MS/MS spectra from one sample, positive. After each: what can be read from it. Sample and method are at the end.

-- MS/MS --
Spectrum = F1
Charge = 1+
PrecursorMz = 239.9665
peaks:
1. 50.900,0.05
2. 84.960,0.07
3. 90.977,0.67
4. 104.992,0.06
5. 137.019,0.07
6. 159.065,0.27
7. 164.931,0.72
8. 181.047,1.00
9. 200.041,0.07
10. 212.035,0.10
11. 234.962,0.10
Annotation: Likely inorganic or metal-containing ion. A better scan would help confirm this. Estimated probability 0.78. RT = 0.3 min

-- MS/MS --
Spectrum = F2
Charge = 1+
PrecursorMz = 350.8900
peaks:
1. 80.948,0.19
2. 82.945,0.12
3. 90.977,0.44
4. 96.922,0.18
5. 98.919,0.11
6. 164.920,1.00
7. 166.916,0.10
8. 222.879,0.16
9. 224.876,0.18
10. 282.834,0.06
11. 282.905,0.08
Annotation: Likely inorganic or metal-containing ion. Estimated probability 0.80. RT = 0.3 min

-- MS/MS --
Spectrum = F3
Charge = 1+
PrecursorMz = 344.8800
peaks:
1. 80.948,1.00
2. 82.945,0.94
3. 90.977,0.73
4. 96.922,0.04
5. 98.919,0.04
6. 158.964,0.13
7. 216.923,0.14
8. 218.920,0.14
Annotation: Likely inorganic or metal-containing ion. Estimated probability 0.65. RT = 0.3 min

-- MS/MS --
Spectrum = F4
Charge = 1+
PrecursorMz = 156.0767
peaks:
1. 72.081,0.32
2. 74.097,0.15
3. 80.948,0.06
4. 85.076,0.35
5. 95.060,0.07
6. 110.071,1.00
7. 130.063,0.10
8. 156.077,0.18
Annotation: [M+H]+ of C6H9N3O2; best candidate, uncertain: histidine, NC(Cc1c[nH]cn1)C(=O)O. Estimated probability 0.61. RT = 0.3 min.
Assigned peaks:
- 72.081: C4H10N+ loss of C2N2O2
- 85.076: C4H9N2+ loss of C2HNO2
- 95.060: C5H7N2+ loss of CH3NO2
- 110.071: C5H8N3+ loss of CH2O2
- 156.077: precursor
Structure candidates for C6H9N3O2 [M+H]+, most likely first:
- histidine, NC(Cc1c[nH]cn1)C(=O)O, p=0.61
- none of these, p=0.39

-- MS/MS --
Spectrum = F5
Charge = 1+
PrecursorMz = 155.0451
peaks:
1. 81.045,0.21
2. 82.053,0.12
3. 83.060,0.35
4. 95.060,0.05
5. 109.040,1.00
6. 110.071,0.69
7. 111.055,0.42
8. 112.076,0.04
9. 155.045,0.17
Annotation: [M+H]+ of C6H6N2O3; best candidate, uncertain: 3-(1H-imidazol-5-yl)-2-oxopropanoic acid, O=C(O)C(=O)Cc1cnc[nH]1. Estimated probability 0.51. RT = 0.4 min.
Assigned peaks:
- 81.045: C4H5N2+ loss of C2H2O3
- 83.060: C4H7N2+ loss of C2O3
- 109.040: C5H5N2O+ loss of CH2O2
- 111.055: C5H7N2O+ loss of CO2
- 155.045: precursor
Structure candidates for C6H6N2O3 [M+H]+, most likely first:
- 3-(1H-imidazol-5-yl)-2-oxopropanoic acid, O=C(O)C(=O)Cc1cnc[nH]1, p=0.51
- none of these, p=0.49

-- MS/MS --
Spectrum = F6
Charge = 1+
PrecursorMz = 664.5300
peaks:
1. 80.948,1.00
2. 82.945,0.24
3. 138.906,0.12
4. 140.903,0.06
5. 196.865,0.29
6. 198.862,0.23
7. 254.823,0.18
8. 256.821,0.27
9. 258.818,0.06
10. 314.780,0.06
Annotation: Likely inorganic or metal-containing ion. Estimated probability 0.80. RT = 0.4 min

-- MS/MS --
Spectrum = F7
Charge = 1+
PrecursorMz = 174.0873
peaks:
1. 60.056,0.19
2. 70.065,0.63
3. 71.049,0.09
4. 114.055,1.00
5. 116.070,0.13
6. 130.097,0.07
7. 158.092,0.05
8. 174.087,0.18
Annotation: [M+H]+ of C6H11N3O3; best candidate, uncertain: 2-oxoarginine, N=C(N)NCCCC(=O)C(=O)O. Class: Carboxylic acids and derivatives. Estimated probability 0.70. RT = 0.4 min.
Assigned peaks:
- 70.065: C4H8N+ loss of C2H4N2O3
- 71.049: C4H7O+ loss of C2H5N3O2
- 114.055: C5H8NO2+ loss of CH4N2O
- 116.070: C5H10NO2+ loss of CH2N2O
- 130.097: C5H12N3O+ loss of CO2
- 174.087: precursor
Structure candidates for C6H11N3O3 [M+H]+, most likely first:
- 2-oxoarginine, N=C(N)NCCCC(=O)C(=O)O, p=0.70
- none of these, p=0.30

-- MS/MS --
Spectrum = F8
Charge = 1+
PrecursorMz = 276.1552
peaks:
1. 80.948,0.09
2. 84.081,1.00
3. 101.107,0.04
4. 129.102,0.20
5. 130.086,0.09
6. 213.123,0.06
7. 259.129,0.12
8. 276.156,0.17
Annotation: [M+H]+ of C11H21N3O5; a weak lead is lysylglutamic acid, NCCCCC(N)C(=O)NC(CCC(=O)O)C(=O)O or something close to it. Class: Carboxylic acids and derivatives. Estimated probability 0.52. RT = 0.4 min.
Assigned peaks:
- 84.081: C5H10N+ loss of C6H12N2O5
- 101.107: C5H13N2+ loss of C6H9NO5
- 129.102: C6H13N2O+ loss of C5H9NO4
- 130.086: C6H12NO2+ loss of C5H10N2O3
- 213.123: C10H17N2O3+ loss of CH5NO2
- 259.129: C11H19N2O5+ loss of NH3
- 276.156: precursor
Structure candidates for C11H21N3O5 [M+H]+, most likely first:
- lysylglutamic acid, NCCCCC(N)C(=O)NC(CCC(=O)O)C(=O)O, p=0.52
- gamma-Glutamyllysine, NCCCCC(NC(=O)CCC(N)C(=O)O)C(=O)O, p=0.03
- none of these, p=0.45

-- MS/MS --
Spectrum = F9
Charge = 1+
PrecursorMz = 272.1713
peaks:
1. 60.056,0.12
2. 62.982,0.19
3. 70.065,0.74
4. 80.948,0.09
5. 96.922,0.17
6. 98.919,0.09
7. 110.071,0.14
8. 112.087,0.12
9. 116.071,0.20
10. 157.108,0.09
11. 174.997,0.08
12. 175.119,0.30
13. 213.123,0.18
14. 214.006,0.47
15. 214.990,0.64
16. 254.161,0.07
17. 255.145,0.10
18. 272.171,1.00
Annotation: Likely Prolylarginine, N=C(N)NCCCC(NC(=O)C1CCCN1)C(=O)O or a close isomer (C11H21N5O3, [M+H]+). Class: Carboxylic acids and derivatives. Estimated probability 0.72. RT = 0.5 min.
Assigned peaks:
- 70.065: C4H8N+
- 110.071: C5H8N3+ loss of C6H14N2O3
- 112.087: C5H10N3+ loss of C6H12N2O3
- 116.071: C5H10NO2+ loss of C6H12N4O
- 157.108: C6H13N4O+ loss of C5H9NO2
- 175.119: C6H15N4O2+ loss of C5H7NO
- 213.123: C10H17N2O3+ loss of CH5N3
- 254.161: C11H20N5O2+ loss of H2O
- 255.145: C11H19N4O3+ loss of NH3
- 272.171: precursor
Structure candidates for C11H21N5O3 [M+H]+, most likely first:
- NC(N)=NCCCC(N)C(=O)N1CCCC1C(=O)O, p=0.26
- Prolylarginine, N=C(N)NCCCC(NC(=O)C1CCCN1)C(=O)O, p=0.11
- none of these, p=0.63

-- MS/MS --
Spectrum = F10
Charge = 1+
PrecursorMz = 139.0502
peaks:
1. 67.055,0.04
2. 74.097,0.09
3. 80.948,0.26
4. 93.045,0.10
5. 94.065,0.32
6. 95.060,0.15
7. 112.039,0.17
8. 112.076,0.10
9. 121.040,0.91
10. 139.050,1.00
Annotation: [M+H]+ of C6H6N2O2; best candidate, uncertain: Urocanic acid, O=C(O)C=Cc1cnc[nH]1. Estimated probability 0.62. RT = 0.5 min.
Assigned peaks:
- 67.055: C5H7+ loss of CN2O2
- 93.045: C5H5N2+ loss of CH2O2
- 95.060: C5H7N2+ loss of CO2
- 112.039: C5H6NO2+ loss of HCN
- 121.040: C6H5N2O+ loss of H2O
- 139.050: precursor
Structure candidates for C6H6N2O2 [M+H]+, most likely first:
- Urocanic acid, O=C(O)C=Cc1cnc[nH]1, p=0.62
- 2-methanimidoyl-1H-pyrrole-3-carboxylic acid, N=Cc1[nH]ccc1C(=O)O, p=0.04
- 2-(1H-pyrimidin-6-ylidene)acetic acid, O=C(O)C=C1C=CN=CN1, p=0.04
- none of these, p=0.30

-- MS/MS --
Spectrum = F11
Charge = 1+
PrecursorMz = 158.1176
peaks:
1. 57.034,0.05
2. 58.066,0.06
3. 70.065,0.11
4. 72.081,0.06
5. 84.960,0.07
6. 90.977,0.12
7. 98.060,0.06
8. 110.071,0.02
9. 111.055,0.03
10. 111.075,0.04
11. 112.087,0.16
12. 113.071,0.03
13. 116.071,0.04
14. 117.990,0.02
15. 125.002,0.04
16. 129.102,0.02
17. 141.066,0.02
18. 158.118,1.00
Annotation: Likely formula C8H15NO2 ([M+H]+, ion C8H16NO2+). RT = 0.5 min

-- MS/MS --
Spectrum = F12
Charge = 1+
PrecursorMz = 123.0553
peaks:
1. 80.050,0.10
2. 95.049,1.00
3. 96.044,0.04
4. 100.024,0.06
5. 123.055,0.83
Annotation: Composition C6H7N2O+; not identified further. RT = 0.5 min

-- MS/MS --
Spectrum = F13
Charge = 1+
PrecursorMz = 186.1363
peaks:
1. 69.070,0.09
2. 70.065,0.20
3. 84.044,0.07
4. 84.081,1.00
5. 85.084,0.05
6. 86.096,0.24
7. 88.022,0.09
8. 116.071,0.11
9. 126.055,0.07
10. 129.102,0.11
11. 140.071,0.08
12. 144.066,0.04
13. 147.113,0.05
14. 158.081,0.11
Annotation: Small ions: 147.113 C6H15N2O2+, 129.102 C6H13N2O+, 116.071 C5H10NO2+. No formula scored well. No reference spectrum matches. RT = 0.6 min

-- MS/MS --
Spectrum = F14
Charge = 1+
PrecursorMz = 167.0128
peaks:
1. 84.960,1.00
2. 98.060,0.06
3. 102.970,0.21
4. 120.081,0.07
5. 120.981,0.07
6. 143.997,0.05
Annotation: Reads as calcium adduct ion (CaC5H7N2O2+). Estimated probability 0.86. RT = 0.6 min

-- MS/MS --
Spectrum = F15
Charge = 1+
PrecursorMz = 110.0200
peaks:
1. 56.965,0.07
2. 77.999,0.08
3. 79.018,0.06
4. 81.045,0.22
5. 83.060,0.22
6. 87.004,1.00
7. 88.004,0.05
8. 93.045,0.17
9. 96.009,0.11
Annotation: No formula scored well. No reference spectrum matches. RT = 0.7 min

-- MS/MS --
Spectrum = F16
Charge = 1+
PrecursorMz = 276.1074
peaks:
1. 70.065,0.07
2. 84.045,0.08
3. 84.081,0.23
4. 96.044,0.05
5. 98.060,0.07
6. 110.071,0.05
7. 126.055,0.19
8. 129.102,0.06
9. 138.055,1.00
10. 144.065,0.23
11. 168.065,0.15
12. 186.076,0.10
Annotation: Likely N-Acetylmuramic Acid, CC(=O)NC1C(O)OC(CO)C(O)C1OC(C)C(=O)O (C11H19NO8, [M+H-H2O]+). Class: Organooxygen compounds. Estimated probability 0.75. RT = 0.7 min.
Assigned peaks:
- 70.065: C4H8N+
- 84.045: C4H6NO+ loss of C7H12O6
- 84.081: C5H10N+ loss of C6H8O7
- 96.044: C5H6NO+ loss of C6H12O6
- 98.060: C5H8NO+ loss of C6H10O6
- 126.055: C6H8NO2+ loss of C5H10O5
- 138.055: C7H8NO2+ loss of C4H10O5
- 144.065: C6H10NO3+ loss of C5H8O4
- 168.065: C8H10NO3+ loss of C3H8O4
- 186.076: C8H12NO4+ loss of C3H6O3
Structure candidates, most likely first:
- N-Acetylmuramic Acid, CC(=O)NC1C(O)OC(CO)C(O)C1OC(C)C(=O)O as [M+H-H2O]+, p=0.75
- CC(O)=NC1C2OCC(O2)C(O)C1OC(C)C(=O)O as [M+H]+, p=0.13
- none of these, p=0.12

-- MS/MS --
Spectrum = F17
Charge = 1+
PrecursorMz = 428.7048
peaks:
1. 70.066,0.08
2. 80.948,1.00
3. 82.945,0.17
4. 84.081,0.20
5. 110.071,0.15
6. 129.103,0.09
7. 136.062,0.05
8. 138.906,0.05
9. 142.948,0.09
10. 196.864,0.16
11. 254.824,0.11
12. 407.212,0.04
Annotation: Small ions: 129.103 C6H13N2O+, 110.071 C5H8N3+, 84.081 C5H10N+, 70.066 C4H8N+. No formula scored well. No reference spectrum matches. RT = 0.7 min

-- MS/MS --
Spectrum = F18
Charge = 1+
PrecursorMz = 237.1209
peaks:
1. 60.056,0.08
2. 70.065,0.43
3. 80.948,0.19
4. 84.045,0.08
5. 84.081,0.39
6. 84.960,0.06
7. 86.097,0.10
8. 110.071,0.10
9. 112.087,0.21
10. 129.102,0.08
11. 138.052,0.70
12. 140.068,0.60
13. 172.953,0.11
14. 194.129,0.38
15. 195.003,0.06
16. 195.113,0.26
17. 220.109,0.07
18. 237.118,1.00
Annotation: Small ions: 129.102 C6H13N2O+, 112.087 C5H10N3+, 86.097 C5H12N+, 84.081 C5H10N+, 84.045 C4H6NO+, 70.065 C4H8N+. No formula scored well. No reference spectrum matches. RT = 0.7 min

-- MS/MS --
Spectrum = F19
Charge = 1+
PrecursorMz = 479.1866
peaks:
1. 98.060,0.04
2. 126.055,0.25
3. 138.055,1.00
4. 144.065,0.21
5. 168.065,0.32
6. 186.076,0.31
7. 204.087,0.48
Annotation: Likely (NAG)(NAM)-None, CC(=O)NC1C(OC2C(CO)OC(O)C(NC(C)=O)C2OC(C)C(=O)O)OC(CO)C(O)C1O or a close isomer (C19H32N2O13, [M+H-H2O]+). Class: Organooxygen compounds. Estimated probability 0.82. RT = 0.7 min.
Assigned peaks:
- 98.060: C5H8NO+
- 126.055: C6H8NO2+
- 138.055: C7H8NO2+
- 144.065: C6H10NO3+
- 168.065: C8H10NO3+
- 186.076: C8H12NO4+
- 204.087: C8H14NO5+
Structure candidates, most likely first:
- (NAG)(NAM)-None, CC(=O)NC1C(OC2C(CO)OC(O)C(NC(C)=O)C2OC(C)C(=O)O)OC(CO)C(O)C1O as [M+H-H2O]+, p=0.48
- (NAG)(anNAM)-None, CC(=O)NC1C(OC2C3COC(O3)C(NC(C)=O)C2OC(C)C(=O)O)OC(CO)C(O)C1O as [M+H]+, p=0.07
- beta-MurNAc-(1->4)-GlcpNAc, CC(=O)NC1C(O)OC(CO)C(OC2OC(CO)C(O)C(OC(C)C(=O)O)C2NC(C)=O)C1O as [M+H-H2O]+, p=0.07
- CC(=O)NC1C(OC(=O)C(C)OC2C(O)C(CO)OC(O)C2NC(C)=O)OC(CO)C(O)C1O as [M+H-H2O]+, p=0.03
- none of these, p=0.35

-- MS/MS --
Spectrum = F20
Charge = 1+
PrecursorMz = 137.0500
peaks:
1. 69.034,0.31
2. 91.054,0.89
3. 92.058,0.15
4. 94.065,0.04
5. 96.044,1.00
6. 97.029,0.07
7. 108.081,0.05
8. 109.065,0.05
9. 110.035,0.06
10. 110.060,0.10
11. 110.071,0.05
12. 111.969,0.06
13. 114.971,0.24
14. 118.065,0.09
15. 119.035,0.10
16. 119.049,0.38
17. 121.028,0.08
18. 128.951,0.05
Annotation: No formula scored well. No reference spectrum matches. RT = 0.8 min

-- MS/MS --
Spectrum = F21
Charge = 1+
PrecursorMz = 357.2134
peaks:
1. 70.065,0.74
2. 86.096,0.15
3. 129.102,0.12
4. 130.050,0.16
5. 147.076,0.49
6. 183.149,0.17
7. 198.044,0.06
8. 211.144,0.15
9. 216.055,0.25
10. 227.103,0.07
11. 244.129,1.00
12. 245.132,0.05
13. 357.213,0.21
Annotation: [M+H]+ of C16H28N4O5; a weak lead is Ile-Pro-Gln, CCC(C)C(N)C(=O)N1CCCC1C(=O)NC(CCC(N)=O)C(=O)O or something close to it. Estimated probability 0.53. RT = 0.9 min.
Assigned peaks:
- 70.065: C4H8N+
- 86.096: C5H12N+
- 129.102: C6H13N2O+
- 130.050: C5H8NO3+
- 147.076: C5H11N2O3+
- 183.149: C10H19N2O+ loss of C6H10N2O4
- 211.144: C11H19N2O2+ loss of C5H10N2O3
- 227.103: C10H15N2O4+ loss of C6H14N2O
- 244.129: C10H18N3O4+ loss of C6H11NO
- 357.213: precursor
Structure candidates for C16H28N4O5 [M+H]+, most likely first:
- Ile-Pro-Gln, CCC(C)C(N)C(=O)N1CCCC1C(=O)NC(CCC(N)=O)C(=O)O, p=0.38
- Leu-Pro-Gln, CC(C)CC(N)C(=O)N1CCCC1C(=O)NC(CCC(N)=O)C(=O)O, p=0.20
- none of these, p=0.42

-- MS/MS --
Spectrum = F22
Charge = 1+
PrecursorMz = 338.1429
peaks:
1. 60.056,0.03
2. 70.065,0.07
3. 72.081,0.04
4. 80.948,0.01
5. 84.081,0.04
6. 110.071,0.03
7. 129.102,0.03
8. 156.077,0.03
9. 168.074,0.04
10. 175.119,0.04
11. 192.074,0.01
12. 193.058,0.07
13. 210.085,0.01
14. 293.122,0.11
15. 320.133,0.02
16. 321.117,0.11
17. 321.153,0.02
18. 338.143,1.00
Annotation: Losses from the precursor: NH3 to 321.117, H2O to 320.133, CH3NO to 293.122. Small ions: 156.077 C6H10N3O2+, 129.102 C6H13N2O+, 110.071 C5H8N3+, 84.081 C5H10N+, 72.081 C4H10N+, 70.065 C4H8N+. Ranked ion formulas (unconfirmed): C12H21N5NaO5+ 0.15. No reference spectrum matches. RT = 0.9 min

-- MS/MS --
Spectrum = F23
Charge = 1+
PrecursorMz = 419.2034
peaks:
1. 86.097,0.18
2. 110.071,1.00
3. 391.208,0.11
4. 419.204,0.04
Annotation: Ion formula probably C19H27N6O5+. This ion alone may not settle the call. Estimated probability 0.60. RT = 0.9 min.
Assigned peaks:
- 86.097: C5H12N+
- 110.071: C5H8N3+
- 391.208: C18H27N6O4+ loss of CO
- 419.204: precursor

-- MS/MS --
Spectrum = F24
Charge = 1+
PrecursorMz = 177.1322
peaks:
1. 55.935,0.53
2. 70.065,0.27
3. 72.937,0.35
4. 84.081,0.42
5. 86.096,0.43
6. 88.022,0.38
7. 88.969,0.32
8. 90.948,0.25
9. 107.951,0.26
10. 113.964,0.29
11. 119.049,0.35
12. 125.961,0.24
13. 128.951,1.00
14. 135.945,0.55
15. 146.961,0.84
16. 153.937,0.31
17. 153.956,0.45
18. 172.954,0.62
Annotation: No formula scored well. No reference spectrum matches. RT = 1.0 min

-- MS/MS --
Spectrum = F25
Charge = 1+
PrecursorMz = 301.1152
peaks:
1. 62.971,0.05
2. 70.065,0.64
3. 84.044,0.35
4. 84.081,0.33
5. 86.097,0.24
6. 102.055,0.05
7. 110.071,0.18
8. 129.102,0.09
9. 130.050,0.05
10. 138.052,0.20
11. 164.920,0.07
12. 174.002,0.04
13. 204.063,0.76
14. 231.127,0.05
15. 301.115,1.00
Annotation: Likely formula C14H18N2O4 ([M+Na]+, ion C14H18N2NaO4+). Class: Carboxylic acids and derivatives. A better scan would help confirm this. Estimated probability 0.85. RT = 1.0 min.
Assigned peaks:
- 70.065: C4H8N+
- 84.044: C4H6NO+
- 84.081: C5H10N+
- 86.097: C5H12N+
- 102.055: C4H8NO2+ loss of C10H10NNaO2
- 129.102: C6H13N2O+ loss of C8H5NaO3
- 130.050: C5H8NO3+ loss of C9H10NNaO
- 138.052: C5H9NNaO2+ loss of C9H9NO2
- 204.063: C9H11NNaO3+ loss of C5H7NO
- 301.115: precursor
Structure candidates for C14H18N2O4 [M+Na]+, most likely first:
- prolyltyrosine, O=C(O)C(Cc1ccc(O)cc1)NC(=O)C1CCCN1, p=0.12
- none of these, p=0.88

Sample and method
Source given for the study: food fermentation metagenome
Instrument: Q Exactive
Preparation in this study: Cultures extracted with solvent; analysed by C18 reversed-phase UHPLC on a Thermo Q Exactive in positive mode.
Method: C18 RP-UHPLC positive, Q Exactive
Data set: cheese cultures - Jan 2018
